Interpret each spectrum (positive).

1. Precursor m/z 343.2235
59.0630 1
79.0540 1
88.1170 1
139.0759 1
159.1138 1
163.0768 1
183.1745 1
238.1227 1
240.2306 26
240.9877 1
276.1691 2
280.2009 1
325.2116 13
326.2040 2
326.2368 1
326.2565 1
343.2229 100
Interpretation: Tentative composition C20H32NaO3+. Retention time: 45 s.

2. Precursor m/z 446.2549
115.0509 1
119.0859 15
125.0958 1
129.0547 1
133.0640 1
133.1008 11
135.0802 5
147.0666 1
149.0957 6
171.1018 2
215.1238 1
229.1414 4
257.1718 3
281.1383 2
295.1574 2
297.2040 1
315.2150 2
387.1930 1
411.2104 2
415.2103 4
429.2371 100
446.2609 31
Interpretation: By mass alone: 133.1008 C10H13+, 119.0859 C9H11+. Retention time: 45 s.

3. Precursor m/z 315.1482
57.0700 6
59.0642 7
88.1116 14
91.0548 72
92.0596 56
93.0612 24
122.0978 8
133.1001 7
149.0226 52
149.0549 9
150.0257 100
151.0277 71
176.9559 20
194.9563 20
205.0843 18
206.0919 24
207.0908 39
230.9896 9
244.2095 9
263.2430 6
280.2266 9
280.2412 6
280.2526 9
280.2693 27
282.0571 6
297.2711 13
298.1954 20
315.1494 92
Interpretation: By mass alone: 91.0548 C7H7+, 88.1116 C5H14N+, 57.0700 C4H9+. Possible markers: 91.0548 (benzyl or tropylium). Retention time: 63 s.

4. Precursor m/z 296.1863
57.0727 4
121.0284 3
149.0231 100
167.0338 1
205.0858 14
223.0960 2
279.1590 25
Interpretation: Tentative formulas, best first: C16H26NO4+ (77% of fragment height). The first would be C16H22O4 as [M+NH4]+. Under C16H26NO4+: fragments: 279.1590 C16H23O4+, 149.0231 C8H5O3+. Retention time: 68 s.

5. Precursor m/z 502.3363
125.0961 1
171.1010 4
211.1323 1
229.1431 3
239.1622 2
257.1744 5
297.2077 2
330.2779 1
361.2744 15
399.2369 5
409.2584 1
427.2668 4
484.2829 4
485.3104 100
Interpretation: Neutral losses: NH3 to 485.3104. Tentative formulas, best first: C26H48NO8+ (90% of fragment height). The first would be C26H44O8 as [M+NH4]+. Under C26H48NO8+: main product ions: 485.3104 C26H45O8+, 399.2369 C21H35O7+, 361.2744 C23H37O3+, 257.1744 C14H25O4+, 171.1010 C9H15O3+. Retention time: 81 s.

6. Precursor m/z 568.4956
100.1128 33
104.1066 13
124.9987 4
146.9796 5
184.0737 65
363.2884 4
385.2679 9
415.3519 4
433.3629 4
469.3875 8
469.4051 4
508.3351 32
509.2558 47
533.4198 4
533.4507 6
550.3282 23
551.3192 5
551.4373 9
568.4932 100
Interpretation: By mass alone: 104.1066 C5H14NO+, 100.1128 C6H14N+. Possible markers: 104.1066 (choline). Retention time: 84 s.

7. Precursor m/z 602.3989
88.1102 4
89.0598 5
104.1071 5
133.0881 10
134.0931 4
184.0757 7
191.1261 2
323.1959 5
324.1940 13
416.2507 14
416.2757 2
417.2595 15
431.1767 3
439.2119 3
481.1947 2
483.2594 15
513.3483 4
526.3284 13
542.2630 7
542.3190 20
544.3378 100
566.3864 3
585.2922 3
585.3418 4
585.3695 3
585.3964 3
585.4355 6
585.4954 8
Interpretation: Tentative formulas, best first: C28H61NO10P+ (72% of fragment height). Retention time: 85 s.

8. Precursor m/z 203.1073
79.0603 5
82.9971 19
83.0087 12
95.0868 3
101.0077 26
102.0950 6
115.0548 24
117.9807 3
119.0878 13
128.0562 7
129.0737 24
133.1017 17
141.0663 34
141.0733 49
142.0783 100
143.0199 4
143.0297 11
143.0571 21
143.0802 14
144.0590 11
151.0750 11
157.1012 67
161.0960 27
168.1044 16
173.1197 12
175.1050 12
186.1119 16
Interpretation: Neutral losses: C2H2O to 161.0960, CH2O2 to 157.1012. By mass alone: 157.1012 C12H13+, 133.1017 C10H13+, 115.0548 C9H7+. Retention time: 88 s.

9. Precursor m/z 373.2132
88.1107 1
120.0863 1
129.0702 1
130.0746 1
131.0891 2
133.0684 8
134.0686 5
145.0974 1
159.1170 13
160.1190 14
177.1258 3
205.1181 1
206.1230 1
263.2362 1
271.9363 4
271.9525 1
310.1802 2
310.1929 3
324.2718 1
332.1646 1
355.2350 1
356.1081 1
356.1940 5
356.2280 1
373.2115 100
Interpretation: By mass alone: 159.1170 C12H15+, 129.0702 C10H9+. Retention time: 94 s.

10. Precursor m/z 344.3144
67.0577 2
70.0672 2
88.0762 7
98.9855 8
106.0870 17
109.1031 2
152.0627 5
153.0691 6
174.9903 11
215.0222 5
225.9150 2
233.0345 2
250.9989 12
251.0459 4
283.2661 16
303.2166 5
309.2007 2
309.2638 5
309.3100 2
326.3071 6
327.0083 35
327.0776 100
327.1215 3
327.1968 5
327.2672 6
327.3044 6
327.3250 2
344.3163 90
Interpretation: Composition C20H42NO3+; not identified further. Some main peaks are unassigned, so the spectrum may be mixed. Retention time: 129 s.

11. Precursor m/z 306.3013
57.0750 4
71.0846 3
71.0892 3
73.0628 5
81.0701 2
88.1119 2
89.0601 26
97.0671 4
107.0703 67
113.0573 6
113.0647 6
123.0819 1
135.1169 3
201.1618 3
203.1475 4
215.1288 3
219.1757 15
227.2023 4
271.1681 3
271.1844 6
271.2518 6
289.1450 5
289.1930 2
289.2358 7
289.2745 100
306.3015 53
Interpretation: Neutral losses: NH3 to 289.2745. By mass alone: 107.0703 C4H11O3+, 89.0601 C4H9O2+. Possible markers: 89.0601 (polyethylene glycol unit). Retention time: 142 s.

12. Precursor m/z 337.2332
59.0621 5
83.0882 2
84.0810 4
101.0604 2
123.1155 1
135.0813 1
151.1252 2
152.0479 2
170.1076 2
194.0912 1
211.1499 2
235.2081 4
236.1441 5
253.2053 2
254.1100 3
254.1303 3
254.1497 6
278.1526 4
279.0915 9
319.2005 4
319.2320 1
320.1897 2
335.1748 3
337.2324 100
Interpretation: By mass alone: 135.0813 C9H11O+, 101.0604 C5H9O2+, 84.0810 C5H10N+. Possible markers: 84.0810 (lysine or pipecolate immonium). Retention time: 143 s.

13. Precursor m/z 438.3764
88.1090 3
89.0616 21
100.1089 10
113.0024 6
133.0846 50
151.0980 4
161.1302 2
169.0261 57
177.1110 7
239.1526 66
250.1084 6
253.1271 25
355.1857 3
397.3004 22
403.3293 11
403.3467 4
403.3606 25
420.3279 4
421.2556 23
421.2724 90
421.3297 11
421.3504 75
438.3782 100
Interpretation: Tentative composition C23H52NO6+. This spectrum alone may not be enough to confirm it. Retention time: 181 s.

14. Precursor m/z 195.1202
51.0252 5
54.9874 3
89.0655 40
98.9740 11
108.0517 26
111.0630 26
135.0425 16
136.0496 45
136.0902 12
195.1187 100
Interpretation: Tentative composition C11H16NO2+. What was isolated is the M+1 isotope of that ion. Retention time: 183 s.

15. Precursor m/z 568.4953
121.1022 2
161.1306 2
184.0730 2
219.2145 1
265.2137 5
279.2304 2
313.2764 2
373.3091 1
373.3350 1
385.3435 1
389.3474 1
391.3473 1
399.3612 3
401.3375 3
415.3606 5
417.3742 7
419.3482 2
433.3670 2
479.4300 4
487.4503 7 [C33H59O2+ loss of CH7NO3]
497.4324 23
505.4691 1
510.3487 3
515.4470 29 [C34H59O3+ loss of 2 H2O + NH3]
533.4562 100 [C34H61O4+ loss of H2O + NH3]
550.4903 2
551.4668 62 [C34H63O5+ loss of NH3]
568.4927 17 [C34H66NO5+ precursor]
Interpretation: Tentative composition C34H66NO5+. Retention time: 185 s.

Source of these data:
Organism: Homo sapiens
Study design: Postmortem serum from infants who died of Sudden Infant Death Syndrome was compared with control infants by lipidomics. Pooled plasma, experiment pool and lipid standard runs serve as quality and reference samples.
This injection: material: postmortem serum; clinical group: Sudden Infant Death Syndrome; method: positive mode
Title: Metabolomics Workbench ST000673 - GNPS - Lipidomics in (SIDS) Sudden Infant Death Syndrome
